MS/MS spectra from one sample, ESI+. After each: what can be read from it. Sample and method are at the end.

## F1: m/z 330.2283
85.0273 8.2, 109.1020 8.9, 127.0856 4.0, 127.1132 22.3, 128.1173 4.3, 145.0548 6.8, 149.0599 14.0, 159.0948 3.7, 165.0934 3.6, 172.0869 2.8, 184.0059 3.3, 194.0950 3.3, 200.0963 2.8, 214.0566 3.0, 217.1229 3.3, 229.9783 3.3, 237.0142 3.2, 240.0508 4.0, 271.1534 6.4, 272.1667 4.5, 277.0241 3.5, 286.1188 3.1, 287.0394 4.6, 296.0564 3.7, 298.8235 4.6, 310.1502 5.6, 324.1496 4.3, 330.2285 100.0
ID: Best ion formula, uncertain: C17H32NO5+. tR 286 s.

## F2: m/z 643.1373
90.0566 6.8, 155.1643 6.8, 184.9831 6.3, 212.1380 7.3 [C8H19N3NaO2+], 240.1367 7.3, 304.9875 7.6, 307.9706 7.8, 332.1826 8.3, 332.9869 11.1, 333.0643 100.0, 334.0684 27.0, 337.1065 13.1, 338.9088 8.3, 352.4094 8.6, 365.1457 7.1, 366.9367 6.8, 387.9018 8.3, 426.4292 6.5, 437.5218 7.1, 439.0651 6.5, 550.8959 10.6, 551.1464 7.3, 552.9549 6.5, 578.8265 8.3, 623.0597 7.6, 638.1539 8.8, 639.6494 6.5, 639.8904 7.3
ID: Likely Sulfadimethoxine, COc1cc(NS(=O)(=O)c2ccc(N)cc2)nc(OC)n1 (C12H14N4O4S, [2M+Na]+). Class: Benzene and substituted derivatives. This ion alone may not settle the call. tR 294 s.

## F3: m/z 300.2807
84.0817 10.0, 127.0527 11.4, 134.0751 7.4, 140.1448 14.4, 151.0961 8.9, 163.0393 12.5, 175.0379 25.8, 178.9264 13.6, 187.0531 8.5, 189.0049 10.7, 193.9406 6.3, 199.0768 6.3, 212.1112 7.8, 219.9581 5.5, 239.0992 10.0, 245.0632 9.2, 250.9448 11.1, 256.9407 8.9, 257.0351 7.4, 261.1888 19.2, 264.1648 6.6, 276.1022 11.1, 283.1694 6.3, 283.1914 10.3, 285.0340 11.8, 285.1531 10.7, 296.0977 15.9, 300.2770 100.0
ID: By mass alone: 84.0817 C5H10N+. Possible markers: 84.0817 (lysine or pipecolate immonium). tR 309 s.

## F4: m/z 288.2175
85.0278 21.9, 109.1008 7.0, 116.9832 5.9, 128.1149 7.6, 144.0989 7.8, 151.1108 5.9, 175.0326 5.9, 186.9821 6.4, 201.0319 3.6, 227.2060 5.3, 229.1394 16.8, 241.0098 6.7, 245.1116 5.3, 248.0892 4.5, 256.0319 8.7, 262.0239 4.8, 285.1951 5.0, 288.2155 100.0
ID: Composition C15H30NO4+; not identified further. tR 313 s.

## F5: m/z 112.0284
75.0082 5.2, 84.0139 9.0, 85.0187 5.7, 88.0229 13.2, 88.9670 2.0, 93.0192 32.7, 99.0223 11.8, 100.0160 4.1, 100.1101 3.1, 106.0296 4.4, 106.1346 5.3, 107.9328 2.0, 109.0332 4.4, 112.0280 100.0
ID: Losses from the precursor: HCN to 85.0187. tR 316 s.

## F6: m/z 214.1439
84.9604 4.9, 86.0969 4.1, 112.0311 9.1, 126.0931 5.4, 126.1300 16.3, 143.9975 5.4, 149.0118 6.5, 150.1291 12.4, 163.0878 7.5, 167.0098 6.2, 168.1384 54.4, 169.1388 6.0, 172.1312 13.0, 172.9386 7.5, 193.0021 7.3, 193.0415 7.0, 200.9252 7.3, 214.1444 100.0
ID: Likely formula C11H19NO3 ([M+H]+, ion C11H20NO3+). tR 316 s.

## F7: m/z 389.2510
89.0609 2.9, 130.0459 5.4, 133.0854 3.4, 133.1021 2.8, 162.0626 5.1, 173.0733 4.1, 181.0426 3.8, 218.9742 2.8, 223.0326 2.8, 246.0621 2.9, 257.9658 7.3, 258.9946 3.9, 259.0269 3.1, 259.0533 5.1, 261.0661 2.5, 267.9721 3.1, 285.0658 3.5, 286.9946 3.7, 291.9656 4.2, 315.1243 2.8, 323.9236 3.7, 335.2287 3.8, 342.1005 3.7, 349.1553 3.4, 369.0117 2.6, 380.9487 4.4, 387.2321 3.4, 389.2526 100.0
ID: By mass alone: 133.1021 C10H13+, 89.0609 C4H9O2+. Possible markers: 89.0609 (polyethylene glycol unit). tR 316 s.

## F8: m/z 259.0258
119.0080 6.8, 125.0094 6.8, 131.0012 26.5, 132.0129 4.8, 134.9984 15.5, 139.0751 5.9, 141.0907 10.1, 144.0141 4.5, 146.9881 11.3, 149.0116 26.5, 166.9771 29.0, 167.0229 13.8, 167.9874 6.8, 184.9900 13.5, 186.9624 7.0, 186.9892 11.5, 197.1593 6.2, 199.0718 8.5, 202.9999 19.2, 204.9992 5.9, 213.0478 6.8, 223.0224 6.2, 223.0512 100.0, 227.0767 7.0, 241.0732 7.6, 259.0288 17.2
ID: Probably not a sample metabolite as such: iron adduct ion, FeC9H15O5+. tR 317 s.

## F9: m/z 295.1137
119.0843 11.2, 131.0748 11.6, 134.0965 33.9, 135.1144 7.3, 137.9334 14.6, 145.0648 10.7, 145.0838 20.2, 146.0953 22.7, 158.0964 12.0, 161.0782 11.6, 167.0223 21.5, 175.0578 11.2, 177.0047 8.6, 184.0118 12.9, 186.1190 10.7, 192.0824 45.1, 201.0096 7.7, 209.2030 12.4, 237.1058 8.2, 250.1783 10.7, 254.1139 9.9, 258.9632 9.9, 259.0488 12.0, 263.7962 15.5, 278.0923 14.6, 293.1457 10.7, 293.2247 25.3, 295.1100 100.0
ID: Not annotated. tR 318 s.

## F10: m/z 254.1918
94.0156 1.8, 127.1176 1.9, 134.1027 1.9, 149.0164 0.9, 159.9732 0.9, 169.0883 0.9, 180.0802 0.9, 185.0203 0.9, 191.0460 2.1, 194.0978 1.0, 195.0160 1.5, 195.0456 1.0, 196.1124 1.6 [C14H14N+ (C4H10 lost)], 197.0477 1.0, 205.0308 2.1, 208.1102 1.3, 209.1152 0.9, 210.1249 2.1, 210.1451 1.6, 223.0587 1.8, 224.1442 21.1 [C16H18N+ (C2H6 lost)], 225.0818 1.2, 225.1485 8.4, 232.0039 1.3, 242.9508 1.8, 244.0356 1.0, 245.7764 1.3, 254.1913 100.0 [precursor]
ID: Best ion formula, uncertain: C18H24N+. A better scan would help confirm this. tR 321 s.

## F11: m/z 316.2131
114.9526 12.7, 116.0692 8.8, 131.0009 6.6, 134.9988 7.0, 140.0715 18.9 [C7H10NO2+], 144.0659 61.9 [C6H10NO3+], 149.0594 67.1 [C9H9O2+], 151.1324 5.3, 156.9777 10.5, 158.0816 14.0 [C7H12NO3+], 163.0420 16.2, 186.9836 6.1, 204.0869 39.9 [C8H14NO5+], 226.9278 8.3, 241.0293 7.0, 242.0130 10.1, 245.0186 7.0, 258.1467 14.5, 268.9823 16.2, 270.2086 13.2 [C15H28NO3+ (CH2O2 lost)], 272.1019 7.9, 275.0561 11.8, 277.0302 8.3, 280.0287 11.8, 299.1113 7.5, 314.0324 10.5, 316.2151 100.0 [precursor]
ID: Likely formula C16H29NO5 ([M+H]+, ion C16H30NO5+). tR 328 s.

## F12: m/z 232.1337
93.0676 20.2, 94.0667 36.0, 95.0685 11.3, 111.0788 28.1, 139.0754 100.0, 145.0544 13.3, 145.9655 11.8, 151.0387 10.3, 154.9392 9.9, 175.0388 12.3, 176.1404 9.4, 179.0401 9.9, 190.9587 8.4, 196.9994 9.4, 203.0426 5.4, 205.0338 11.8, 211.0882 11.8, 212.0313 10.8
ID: Composition C14H18NO2+; not identified further. Much of the strong signal is not assigned to this ion. tR 336 s.

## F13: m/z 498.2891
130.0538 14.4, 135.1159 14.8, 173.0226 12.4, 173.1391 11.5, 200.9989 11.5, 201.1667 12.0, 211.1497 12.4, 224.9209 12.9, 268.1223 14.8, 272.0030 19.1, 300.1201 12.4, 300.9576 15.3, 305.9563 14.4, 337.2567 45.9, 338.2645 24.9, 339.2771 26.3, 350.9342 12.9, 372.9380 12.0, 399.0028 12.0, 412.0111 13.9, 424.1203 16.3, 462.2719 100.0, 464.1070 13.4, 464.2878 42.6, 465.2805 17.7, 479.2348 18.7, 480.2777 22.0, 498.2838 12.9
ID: Composition C26H44NO6S+; not identified further. tR 340 s.

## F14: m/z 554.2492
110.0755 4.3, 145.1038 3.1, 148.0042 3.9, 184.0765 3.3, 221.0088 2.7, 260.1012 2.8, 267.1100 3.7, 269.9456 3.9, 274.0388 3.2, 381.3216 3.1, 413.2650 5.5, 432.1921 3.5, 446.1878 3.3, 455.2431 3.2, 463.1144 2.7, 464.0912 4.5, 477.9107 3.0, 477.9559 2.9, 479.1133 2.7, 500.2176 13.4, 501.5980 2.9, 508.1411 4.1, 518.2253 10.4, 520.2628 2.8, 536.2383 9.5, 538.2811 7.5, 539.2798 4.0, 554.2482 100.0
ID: Losses from the precursor: H2O to 536.2383, H2S to 520.2628, 2 H2O to 518.2253, 3 H2O to 500.2176. tR 340 s.

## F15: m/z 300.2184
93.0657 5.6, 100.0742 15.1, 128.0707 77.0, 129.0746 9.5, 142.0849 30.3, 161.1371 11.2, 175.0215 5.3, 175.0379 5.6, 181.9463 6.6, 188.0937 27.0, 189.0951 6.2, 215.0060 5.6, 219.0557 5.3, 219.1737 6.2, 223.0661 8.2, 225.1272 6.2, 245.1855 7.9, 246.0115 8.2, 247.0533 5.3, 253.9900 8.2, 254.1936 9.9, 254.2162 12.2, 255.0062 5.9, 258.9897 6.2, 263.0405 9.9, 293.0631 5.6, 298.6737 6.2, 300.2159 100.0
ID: Best ion formula, uncertain: C16H30NO4+. A better scan would help confirm this. tR 341 s.

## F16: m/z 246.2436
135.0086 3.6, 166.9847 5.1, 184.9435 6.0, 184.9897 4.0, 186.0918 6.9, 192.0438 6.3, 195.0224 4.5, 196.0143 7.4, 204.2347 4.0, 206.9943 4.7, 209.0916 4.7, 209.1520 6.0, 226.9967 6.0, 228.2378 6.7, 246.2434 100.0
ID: Best ion formula, uncertain: C14H32NO2+. tR 344 s.

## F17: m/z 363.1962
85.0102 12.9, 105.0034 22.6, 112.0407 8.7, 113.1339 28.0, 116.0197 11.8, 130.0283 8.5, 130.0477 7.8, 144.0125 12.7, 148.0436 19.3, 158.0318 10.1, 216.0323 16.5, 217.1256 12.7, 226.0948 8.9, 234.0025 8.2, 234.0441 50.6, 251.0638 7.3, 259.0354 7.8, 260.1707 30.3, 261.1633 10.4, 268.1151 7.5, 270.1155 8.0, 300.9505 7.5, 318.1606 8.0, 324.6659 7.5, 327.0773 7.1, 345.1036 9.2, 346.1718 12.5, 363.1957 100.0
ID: Losses from the precursor: NH3 to 346.1718. By mass alone: 113.1339 C8H17+, 112.0407 C5H6NO2+. tR 348 s.

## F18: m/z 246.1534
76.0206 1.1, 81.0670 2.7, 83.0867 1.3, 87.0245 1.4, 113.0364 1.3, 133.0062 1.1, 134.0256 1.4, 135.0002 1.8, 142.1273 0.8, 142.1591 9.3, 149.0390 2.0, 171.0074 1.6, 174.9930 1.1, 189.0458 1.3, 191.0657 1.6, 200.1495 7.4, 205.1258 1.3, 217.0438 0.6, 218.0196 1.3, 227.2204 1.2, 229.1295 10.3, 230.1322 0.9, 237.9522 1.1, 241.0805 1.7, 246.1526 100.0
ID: Best ion formula, uncertain: C12H24NO2S+. A better scan would help confirm this. tR 351 s.

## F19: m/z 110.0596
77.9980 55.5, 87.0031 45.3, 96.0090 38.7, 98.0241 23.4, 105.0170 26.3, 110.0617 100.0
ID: Best ion formula, uncertain: C6H8NO+. Much of the strong signal is not assigned to this ion. tR 353 s.

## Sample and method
Sample origin: Mus musculus
Acquired on: maXis
Preparation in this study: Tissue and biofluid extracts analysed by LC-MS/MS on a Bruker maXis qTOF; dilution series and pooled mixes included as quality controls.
Material: fetal liver
Treatment: saline, no Streptococcus
Project: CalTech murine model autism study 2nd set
